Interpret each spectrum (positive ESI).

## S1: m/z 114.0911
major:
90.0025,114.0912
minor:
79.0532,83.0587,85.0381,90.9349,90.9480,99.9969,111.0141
The ion is C6H12NO+. Elutes at 8.7 min.

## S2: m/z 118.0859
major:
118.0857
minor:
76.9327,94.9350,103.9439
Ion formula probably C5H12NO2+. Elutes at 8.7 min.

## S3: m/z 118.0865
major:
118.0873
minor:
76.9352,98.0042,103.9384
Ion formula probably C5H12NO2+. Elutes at 8.7 min.

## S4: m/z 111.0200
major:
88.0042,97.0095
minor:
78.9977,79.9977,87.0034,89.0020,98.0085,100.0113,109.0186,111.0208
Ion formula probably C2H8O3P+. A better scan would help confirm this. Much of the strong signal is not assigned to this ion. Elutes at 8.7 min.

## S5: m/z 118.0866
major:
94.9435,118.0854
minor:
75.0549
The ion is C5H12NO2+. Elutes at 8.8 min.

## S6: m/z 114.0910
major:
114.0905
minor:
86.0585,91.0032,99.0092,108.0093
C6H12NO+; most likely C6H11NO as [M+H]+. No structure assigned. Elutes at 8.8 min.

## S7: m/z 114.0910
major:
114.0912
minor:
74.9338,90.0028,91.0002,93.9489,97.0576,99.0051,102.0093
Ion formula probably C6H12NO+. Elutes at 8.9 min.

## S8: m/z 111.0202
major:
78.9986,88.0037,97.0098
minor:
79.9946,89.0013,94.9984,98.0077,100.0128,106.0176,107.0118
Ion formula probably C2H8O3P+. A better scan would help confirm this. Much of the strong signal is not assigned to this ion. Elutes at 8.9 min.

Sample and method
MS platform: maXis
Study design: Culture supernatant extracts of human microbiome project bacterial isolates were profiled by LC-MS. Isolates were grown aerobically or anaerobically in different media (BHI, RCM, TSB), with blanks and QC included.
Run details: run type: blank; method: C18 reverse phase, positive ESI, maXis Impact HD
Study: HMP cultures full set
